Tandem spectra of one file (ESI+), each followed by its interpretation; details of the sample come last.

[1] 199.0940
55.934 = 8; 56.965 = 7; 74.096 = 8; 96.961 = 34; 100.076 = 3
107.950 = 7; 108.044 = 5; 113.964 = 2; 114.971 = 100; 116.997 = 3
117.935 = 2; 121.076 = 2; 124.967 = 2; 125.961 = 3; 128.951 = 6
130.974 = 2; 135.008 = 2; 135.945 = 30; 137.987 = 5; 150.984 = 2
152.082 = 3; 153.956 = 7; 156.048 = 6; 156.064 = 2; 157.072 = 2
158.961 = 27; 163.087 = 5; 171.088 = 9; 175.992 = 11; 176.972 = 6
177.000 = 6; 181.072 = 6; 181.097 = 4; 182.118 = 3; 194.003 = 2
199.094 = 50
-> Low-mass fragments fit 171.088 C6H11N4O2+. CE 20.

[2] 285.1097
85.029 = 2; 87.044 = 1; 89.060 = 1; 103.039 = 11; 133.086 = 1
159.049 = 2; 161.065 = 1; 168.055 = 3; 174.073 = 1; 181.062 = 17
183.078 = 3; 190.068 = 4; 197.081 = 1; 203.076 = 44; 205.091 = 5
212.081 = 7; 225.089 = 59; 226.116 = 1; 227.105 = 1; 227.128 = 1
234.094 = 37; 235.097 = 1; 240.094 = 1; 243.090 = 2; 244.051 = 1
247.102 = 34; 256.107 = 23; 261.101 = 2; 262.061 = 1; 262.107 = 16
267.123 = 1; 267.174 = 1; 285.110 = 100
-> Precursor loses C2H4O2 to 225.089. Low-mass fragments fit 103.039 C4H7O3+. CE 15.

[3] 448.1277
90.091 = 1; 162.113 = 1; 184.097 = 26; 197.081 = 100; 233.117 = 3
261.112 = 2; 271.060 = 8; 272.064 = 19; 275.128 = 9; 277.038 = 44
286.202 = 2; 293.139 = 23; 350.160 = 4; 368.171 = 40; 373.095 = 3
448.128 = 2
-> Candidate ion formulas, none certain: C18H26NO10S+, score 0.88; C18H28NO8P2+, score 0.12. Assuming C18H26NO10S+: main product ions: 368.171 C18H26NO7+, 350.160 C18H24NO6+, 293.139 C16H21O5+, 277.038 C10H13O7S+, 275.128 C16H19O4+, 271.060 C15H11O5+, 197.081 C10H13O4+, 184.097 C9H14NO3+. Precursor loses SO3 to 368.171. CE 20.

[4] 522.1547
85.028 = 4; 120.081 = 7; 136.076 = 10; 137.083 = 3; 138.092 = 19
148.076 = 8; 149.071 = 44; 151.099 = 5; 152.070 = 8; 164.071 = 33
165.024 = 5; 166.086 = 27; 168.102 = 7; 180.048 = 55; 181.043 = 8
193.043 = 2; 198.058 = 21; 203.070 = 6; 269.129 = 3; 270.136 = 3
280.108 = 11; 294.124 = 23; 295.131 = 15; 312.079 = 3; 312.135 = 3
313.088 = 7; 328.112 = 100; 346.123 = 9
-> Candidate ion formulas, none certain: C23H28N3O9S+, score 0.49. Low-mass fragments fit 152.070 C8H10NO2+, 138.092 C8H12NO+, 136.076 C8H10NO+, 120.081 C8H10N+. CE 50.

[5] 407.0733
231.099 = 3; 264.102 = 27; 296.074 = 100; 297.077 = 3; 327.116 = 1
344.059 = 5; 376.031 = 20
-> Candidate ion formulas, none certain: C18H19N2O5S2+, score 0.69. If right, neutral C18H18N2O5S2, [M+H]+. Assuming C18H19N2O5S2+: fragment formulas: 376.031 C17H14NO5S2+, 344.059 C17H14NO5S+, 296.074 C17H14NO2S+, 264.102 C17H14NO2+. Precursor loses CH5N to 376.031. CE 30.

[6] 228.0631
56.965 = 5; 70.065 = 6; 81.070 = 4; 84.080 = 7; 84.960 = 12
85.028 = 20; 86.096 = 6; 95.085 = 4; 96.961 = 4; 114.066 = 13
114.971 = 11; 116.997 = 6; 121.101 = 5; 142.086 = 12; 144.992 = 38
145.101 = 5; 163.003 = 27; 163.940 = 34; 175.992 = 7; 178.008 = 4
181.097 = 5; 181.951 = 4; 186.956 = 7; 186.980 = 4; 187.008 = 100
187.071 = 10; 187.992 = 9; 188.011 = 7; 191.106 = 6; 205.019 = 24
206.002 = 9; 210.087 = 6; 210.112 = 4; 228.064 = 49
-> Low-mass fragments fit 114.066 C4H8N3O+, 86.096 C5H12N+, 85.028 C4H5O2+, 84.080 C5H10N+, 70.065 C4H8N+. CE 20.

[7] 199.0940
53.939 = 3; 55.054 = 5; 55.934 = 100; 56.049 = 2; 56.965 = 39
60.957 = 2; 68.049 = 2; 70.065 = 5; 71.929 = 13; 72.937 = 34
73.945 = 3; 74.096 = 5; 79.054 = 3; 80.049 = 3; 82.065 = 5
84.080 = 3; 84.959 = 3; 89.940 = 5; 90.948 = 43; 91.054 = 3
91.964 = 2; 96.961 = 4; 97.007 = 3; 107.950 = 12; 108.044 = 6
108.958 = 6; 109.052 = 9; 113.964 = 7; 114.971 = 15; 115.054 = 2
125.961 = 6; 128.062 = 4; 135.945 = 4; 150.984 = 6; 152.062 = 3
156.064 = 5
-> Low-mass fragments fit 70.065 C4H8N+, 55.054 C4H7+. CE 50.

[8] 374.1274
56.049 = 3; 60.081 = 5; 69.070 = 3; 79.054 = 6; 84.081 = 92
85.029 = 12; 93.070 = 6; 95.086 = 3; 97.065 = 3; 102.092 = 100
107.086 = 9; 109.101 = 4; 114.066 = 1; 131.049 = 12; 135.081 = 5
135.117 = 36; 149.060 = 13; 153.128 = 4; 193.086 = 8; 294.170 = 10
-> Likely formula C16H23NO7S ([M+H]+, ion C16H24NO7S+). Estimated probability 0.89. CE 40.
Candidates for C16H23NO7S [M+H]+, with the chance of each: O=C(CCCCc1ccc(O)c(OS(=O)(=O)O)c1)N1CCC(O)CC1 (0.46) | O=C(CCCCc1ccc(O)c(OS(=O)(=O)O)c1)N1CCCC(O)C1 (in silico) (0.03) | not listed (0.51)
Annotated peaks: m/z 60.081 C3H10N+ | m/z 79.054 C6H7+ | m/z 84.081 C5H10N+ | m/z 85.029 C4H5O2+ | m/z 93.070 C7H9+ | m/z 102.092 C5H12NO+ | m/z 107.086 C8H11+ | m/z 131.049 C9H7O+ | m/z 135.081 C9H11O+ | m/z 135.117 C10H15+ | m/z 149.060 C9H9O2+ | m/z 153.128 C10H17O+ | m/z 193.086 C11H13O3+ | m/z 294.170 C16H24NO4+ (SO3 lost)

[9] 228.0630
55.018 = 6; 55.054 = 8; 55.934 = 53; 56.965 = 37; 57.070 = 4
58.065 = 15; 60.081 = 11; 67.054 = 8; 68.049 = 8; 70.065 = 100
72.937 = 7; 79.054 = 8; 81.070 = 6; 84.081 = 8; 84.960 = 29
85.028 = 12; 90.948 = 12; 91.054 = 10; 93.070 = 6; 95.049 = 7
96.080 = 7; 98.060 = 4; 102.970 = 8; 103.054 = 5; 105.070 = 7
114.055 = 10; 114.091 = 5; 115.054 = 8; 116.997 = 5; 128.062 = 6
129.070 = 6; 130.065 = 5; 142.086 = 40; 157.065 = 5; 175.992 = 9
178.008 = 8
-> Low-mass fragments fit 129.070 C10H9+, 115.054 C9H7+, 114.091 C6H12NO+, 114.055 C5H8NO2+, 105.070 C8H9+, 95.049 C6H7O+, 93.070 C7H9+, 91.054 C7H7+, 85.028 C4H5O2+, 84.081 C5H10N+, 81.070 C6H9+, 79.054 C6H7+, 70.065 C4H8N+, 68.049 C4H6N+, 67.054 C5H7+, 60.081 C3H10N+, 58.065 C3H8N+, 55.054 C4H7+, 55.018 C3H3O+. CE 50.

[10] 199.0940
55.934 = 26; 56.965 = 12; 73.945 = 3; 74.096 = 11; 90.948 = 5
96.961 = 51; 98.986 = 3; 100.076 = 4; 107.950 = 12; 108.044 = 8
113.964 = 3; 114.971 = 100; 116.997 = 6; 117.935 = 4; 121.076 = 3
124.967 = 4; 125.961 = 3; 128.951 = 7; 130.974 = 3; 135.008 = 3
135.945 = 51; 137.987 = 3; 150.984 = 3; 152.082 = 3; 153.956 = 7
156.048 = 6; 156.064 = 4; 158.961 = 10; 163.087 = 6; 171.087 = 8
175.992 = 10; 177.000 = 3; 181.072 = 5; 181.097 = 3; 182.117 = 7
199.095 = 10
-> Low-mass fragments fit 171.087 C6H11N4O2+. CE 25.

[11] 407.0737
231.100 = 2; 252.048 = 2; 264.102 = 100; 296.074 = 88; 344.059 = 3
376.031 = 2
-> Candidate ion formulas, none certain: C18H19N2O5S2+, score 0.86. If right, neutral C18H18N2O5S2, [M+H]+. Assuming C18H19N2O5S2+: main product ions: 296.074 C17H14NO2S+, 264.102 C17H14NO2+. CE 40.

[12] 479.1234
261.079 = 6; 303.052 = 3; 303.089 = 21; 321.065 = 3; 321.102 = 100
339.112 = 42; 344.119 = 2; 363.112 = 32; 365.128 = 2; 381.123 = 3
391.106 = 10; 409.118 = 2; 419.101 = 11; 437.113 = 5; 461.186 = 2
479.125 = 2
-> Candidate ion formulas, none certain: C20H23N4O8S+, score 0.29. CE 25.

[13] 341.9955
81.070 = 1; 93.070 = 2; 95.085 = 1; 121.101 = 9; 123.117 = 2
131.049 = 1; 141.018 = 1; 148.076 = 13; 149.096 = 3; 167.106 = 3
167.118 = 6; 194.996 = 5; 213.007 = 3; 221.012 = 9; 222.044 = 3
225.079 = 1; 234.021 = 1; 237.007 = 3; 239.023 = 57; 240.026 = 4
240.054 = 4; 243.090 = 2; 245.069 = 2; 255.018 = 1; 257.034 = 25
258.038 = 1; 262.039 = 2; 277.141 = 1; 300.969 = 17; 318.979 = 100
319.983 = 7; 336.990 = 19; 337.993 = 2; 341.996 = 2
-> Low-mass fragments fit 121.101 C9H13+. CE 20.

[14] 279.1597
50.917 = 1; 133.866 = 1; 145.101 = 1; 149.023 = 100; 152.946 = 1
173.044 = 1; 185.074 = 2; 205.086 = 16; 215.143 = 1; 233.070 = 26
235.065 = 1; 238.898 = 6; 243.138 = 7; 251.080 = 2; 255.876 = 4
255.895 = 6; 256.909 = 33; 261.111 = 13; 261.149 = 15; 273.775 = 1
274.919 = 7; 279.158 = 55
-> Tentatively Dibutyl phthalate, CCCCOC(=O)c1ccccc1C(=O)OCCCC or a related isomer (C16H22O4, [M+H]+). Estimated probability 0.67. CE 10.
Candidates for C16H22O4 [M+H]+, with the chance of each: Dibutyl phthalate, CCCCOC(=O)c1ccccc1C(=O)OCCCC (0.44) | Butyl isobutyl phthalate, CCCCOC(=O)c1ccccc1C(=O)OCC(C)C (0.08) | Diisobutyl phthalate, CC(C)COC(=O)c1ccccc1C(=O)OCC(C)C (0.05) | not listed (0.43)
Annotated peaks: m/z 149.023 C8H5O3+ | m/z 205.086 C12H13O3+ (C4H10O lost) | m/z 243.138 C16H19O2+ (2 H2O lost) | m/z 261.149 C16H21O3+ (H2O lost) | m/z 279.158 C16H23O4+ precursor

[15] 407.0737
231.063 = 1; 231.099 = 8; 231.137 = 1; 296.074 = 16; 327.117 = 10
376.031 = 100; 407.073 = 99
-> Candidate ion formulas, none certain: C18H19N2O5S2+, score 0.55. If right, neutral C18H18N2O5S2, [M+H]+. Assuming C18H19N2O5S2+: main product ions: 376.031 C17H14NO5S2+, 327.117 C18H19N2O2S+, 296.074 C17H14NO2S+. Precursor loses CH5N to 376.031, SO3 to 327.117. CE 15.

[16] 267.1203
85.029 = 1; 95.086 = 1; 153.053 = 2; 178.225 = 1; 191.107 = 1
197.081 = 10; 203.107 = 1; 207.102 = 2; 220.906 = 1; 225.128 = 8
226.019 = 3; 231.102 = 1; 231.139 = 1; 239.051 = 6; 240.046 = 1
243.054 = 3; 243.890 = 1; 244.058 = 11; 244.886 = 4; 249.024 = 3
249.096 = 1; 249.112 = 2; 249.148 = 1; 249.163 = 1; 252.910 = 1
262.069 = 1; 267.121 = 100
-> Ion formula probably C12H20NaO5+. This spectrum alone may not be enough to confirm it. CE 20.

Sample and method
Source given for the study: Homo sapiens
Project: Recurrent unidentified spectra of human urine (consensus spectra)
